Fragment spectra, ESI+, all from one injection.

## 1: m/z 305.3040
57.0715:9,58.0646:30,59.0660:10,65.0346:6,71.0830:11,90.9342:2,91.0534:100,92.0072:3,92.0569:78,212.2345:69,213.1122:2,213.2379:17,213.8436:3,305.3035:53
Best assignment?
The ion is C21H38N+. What was isolated is the M+1 isotope of that ion. Retention 1558 s.

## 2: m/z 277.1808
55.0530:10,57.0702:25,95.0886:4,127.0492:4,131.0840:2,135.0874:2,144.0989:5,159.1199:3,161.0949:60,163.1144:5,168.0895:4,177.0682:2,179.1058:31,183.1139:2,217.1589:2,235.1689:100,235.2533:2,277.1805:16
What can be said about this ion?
Fragments: 235.1689 C15H23O2+, 161.0949 C11H13O+. Likely formula C17H24O3 ([M+H]+, ion C17H25O3+). (p = 0.87). Retention 1547 s.
Chance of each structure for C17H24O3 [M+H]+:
  (2,6-ditert-butyl-4-formylphenyl) acetate, CC(=O)Oc1c(C(C)(C)C)cc(C=O)cc1C(C)(C)C 6%
  (2,4-ditert-butyl-6-formylphenyl) acetate, CC(=O)Oc1c(C=O)cc(C(C)(C)C)cc1C(C)(C)C 4%
  (3,6-ditert-butyl-2-formylphenyl) acetate, CC(=O)Oc1c(C(C)(C)C)ccc(C(C)(C)C)c1C=O 4%
  not listed 86%

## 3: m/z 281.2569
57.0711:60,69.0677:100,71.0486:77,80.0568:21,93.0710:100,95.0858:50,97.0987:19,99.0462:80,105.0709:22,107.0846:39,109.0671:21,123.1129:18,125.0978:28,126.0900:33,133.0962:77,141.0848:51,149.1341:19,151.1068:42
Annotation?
Fragments with one fitting formula: 93.0710 C7H9+, 57.0711 C4H9+. Retention 1537 s.

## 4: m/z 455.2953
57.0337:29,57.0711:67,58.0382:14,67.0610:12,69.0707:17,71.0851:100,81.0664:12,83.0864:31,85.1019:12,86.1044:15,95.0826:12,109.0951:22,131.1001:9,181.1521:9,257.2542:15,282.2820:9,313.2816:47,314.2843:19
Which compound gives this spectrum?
The ion is C21H45NO7P+. What was isolated is the M+1 isotope of that ion. (p = 0.95). Retention 1550 s.

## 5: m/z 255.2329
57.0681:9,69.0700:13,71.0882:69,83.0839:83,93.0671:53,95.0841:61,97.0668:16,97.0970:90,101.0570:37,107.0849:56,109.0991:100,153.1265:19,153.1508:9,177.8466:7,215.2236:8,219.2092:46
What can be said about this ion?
Fragments: 219.2092 C16H27+, 107.0849 C8H11+, 95.0841 C7H11+, 83.0839 C6H11+. Likely formula C16H30O2 ([M+H]+, ion C16H31O2+). Much of the strong signal is not assigned to this ion. Retention 1534 s.

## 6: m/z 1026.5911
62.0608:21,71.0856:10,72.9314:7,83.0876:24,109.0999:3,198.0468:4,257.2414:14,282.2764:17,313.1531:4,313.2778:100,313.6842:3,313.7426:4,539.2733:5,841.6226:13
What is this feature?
Fragments with one fitting formula: 71.0856 C5H11+, 62.0608 C2H8NO+. Retention 1560 s.

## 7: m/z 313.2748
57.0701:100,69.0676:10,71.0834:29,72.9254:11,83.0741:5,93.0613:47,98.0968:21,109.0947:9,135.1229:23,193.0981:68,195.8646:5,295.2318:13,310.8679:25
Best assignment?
Best ion formula, uncertain: C19H37O3+. May be an in-source fragment. Much of the strong signal is not assigned to this ion. Retention 1542 s.

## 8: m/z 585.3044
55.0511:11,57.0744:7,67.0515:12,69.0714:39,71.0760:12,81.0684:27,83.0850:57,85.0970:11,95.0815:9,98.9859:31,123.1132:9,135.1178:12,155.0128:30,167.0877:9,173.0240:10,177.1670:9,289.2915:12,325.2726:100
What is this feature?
Fragment formulas: 325.2726 C20H37O3+, 83.0850 C6H11+. Probably LPI 17:1, C26H49O12P, as [M+H]+. (p = 0.75). Retention 1540 s.

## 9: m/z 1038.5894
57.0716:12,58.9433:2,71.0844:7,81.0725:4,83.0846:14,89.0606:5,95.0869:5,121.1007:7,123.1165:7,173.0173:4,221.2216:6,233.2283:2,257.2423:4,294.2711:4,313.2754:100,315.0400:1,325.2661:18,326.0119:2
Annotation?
Fragments with one fitting formula: 89.0606 C4H9O2+, 83.0846 C6H11+, 71.0844 C5H11+, 57.0716 C4H9+. Retention 1549 s.

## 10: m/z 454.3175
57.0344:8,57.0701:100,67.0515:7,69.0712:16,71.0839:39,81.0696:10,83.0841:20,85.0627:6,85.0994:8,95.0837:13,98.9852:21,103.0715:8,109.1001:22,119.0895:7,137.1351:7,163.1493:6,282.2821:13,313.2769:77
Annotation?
Main product ions: 109.1001 C8H13+, 83.0841 C6H11+, 71.0839 C5H11+, 57.0701 C4H9+. Best ion formula, uncertain: C25H44NO6+. (p = 0.58). Retention 1550 s.

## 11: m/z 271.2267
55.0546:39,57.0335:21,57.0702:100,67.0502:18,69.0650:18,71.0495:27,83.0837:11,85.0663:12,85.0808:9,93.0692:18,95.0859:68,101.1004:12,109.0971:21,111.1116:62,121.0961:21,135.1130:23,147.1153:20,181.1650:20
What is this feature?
Main product ions: 147.1153 C11H15+, 95.0859 C7H11+, 71.0495 C4H7O+, 57.0702 C4H9+, 57.0335 C3H5O+, 55.0546 C4H7+. Best ion formula, uncertain: C16H31O3+. (p = 0.56). Retention 1551 s.

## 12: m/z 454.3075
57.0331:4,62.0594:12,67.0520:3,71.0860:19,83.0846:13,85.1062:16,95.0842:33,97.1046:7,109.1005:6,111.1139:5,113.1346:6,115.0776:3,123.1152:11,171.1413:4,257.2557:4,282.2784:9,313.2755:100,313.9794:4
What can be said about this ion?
Ranked ion formulas (unconfirmed): C27H40N3O3+ (64% of fragment height). Fragments with one fitting formula: 83.0846 C6H11+, 71.0860 C5H11+, 62.0594 C2H8NO+. Retention 1556 s.

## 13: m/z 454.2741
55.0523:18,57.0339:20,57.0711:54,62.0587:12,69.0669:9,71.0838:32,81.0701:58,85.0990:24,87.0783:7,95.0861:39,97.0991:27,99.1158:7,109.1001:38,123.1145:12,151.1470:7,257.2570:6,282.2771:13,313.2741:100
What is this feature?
Fragments with one fitting formula: 99.1158 C7H15+, 71.0838 C5H11+, 62.0587 C2H8NO+, 57.0711 C4H9+, 57.0339 C3H5O+. Retention 1550 s.

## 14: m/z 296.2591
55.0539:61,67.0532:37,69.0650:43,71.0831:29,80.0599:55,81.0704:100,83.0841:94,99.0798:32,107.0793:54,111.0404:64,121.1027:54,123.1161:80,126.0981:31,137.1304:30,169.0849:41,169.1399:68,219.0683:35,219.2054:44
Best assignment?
Fragment formulas: 83.0841 C6H11+, 81.0704 C6H9+. Best ion formula, uncertain: C18H34NO2+. Much of the strong signal is not assigned to this ion. Retention 1538 s.

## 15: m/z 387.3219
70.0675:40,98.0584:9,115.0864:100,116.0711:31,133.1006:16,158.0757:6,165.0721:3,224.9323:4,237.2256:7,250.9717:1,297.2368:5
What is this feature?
Tentatively 3-hydroxyhexadecanoyl ornithine, CCCCCCCCCCCCCC(O)CC(=O)NC(CCCN)C(=O)O or a related isomer (C21H42N2O4, [M+H]+). Class: Carboxylic acids and derivatives. (p = 0.70). Retention 1554 s.
Chance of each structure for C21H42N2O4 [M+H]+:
  3-hydroxyhexadecanoyl ornithine, CCCCCCCCCCCCCC(O)CC(=O)NC(CCCN)C(=O)O 27%
  not listed 73%

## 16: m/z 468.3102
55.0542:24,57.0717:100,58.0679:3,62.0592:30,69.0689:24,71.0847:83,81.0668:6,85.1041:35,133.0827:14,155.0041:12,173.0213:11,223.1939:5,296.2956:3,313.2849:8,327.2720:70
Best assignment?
The ion is C22H47NO7P+. This scan alone may not settle the call. (p = 0.95). Retention 1564 s.

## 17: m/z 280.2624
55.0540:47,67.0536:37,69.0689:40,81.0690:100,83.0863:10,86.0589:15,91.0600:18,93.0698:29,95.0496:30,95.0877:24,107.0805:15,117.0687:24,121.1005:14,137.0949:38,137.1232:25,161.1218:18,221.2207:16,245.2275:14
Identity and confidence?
Fragments: 137.0949 C9H13O+, 81.0690 C6H9+, 69.0689 C5H9+, 55.0540 C4H7+. A weak lead: FA 18:2 amide, C18H33NO, [M+H]+. (p = 0.57). Retention 1532 s.

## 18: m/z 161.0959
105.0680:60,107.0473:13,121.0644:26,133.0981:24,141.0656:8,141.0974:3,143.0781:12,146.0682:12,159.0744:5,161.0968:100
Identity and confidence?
Best ion formula, uncertain: C11H13O+. This spectrum alone may not be enough to confirm it. Retention 1546 s.

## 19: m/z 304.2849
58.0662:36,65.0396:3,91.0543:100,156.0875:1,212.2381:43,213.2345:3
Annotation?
Ranked ion formulas (unconfirmed): C17H38NO3+ (89% of fragment height). Under C17H38NO3+: main product ions: 212.2381 C14H30N+, 91.0543 C7H7+, 58.0662 C3H8N+. Retention 1542 s.

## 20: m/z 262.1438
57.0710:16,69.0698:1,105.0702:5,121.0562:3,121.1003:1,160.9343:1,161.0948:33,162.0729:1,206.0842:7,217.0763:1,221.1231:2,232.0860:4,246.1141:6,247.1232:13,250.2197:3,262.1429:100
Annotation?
Fragment formulas: 161.0948 C11H13O+, 57.0710 C4H9+. Likely formula C15H19NO3 ([M+H]+, ion C15H20NO3+). (p = 0.76). Retention 1548 s.

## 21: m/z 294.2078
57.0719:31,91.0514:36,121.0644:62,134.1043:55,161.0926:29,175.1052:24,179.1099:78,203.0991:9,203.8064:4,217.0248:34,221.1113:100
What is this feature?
The ion is C17H28NO3+. Much of the strong signal is not assigned to this ion. Retention 1536 s.

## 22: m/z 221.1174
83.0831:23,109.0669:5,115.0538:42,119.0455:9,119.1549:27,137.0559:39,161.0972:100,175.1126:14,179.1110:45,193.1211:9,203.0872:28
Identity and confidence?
Likely formula C13H16O3 ([M+H]+, ion C13H17O3+). Retention 1534 s.

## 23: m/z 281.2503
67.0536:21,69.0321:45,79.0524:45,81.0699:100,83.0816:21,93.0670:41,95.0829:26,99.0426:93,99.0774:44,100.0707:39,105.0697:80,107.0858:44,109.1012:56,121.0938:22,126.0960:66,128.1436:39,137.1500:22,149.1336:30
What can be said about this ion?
Peaks explained: 99.0426 C5H7O2+, 81.0699 C6H9+. Likely formula C18H32O2 ([M+H]+, ion C18H33O2+). (p = 0.79). Retention 1541 s.

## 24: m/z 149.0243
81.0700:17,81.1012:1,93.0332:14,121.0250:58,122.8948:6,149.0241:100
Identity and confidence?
Best ion formula, uncertain: C8H5O3+. Retention 1559 s.

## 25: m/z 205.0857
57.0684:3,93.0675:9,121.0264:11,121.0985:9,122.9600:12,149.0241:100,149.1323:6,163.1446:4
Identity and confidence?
The ion is C12H13O3+. (p = 0.99). Retention 1563 s.
Chance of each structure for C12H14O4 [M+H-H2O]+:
  Diethyl phthalate, CCOC(=O)c1ccccc1C(=O)OCC 30%
  not listed 70%

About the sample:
Organism: Streptomyces sp.
Instrument: 6530A Q-TOF LC/MS
Run details: latitude and longitude as deposited: 26.59 N, 102.03 W; strain: CC228A
Project: Mexican Actinobacterial Isolates
Tags: Streptomyces, Nocardia, Natural products
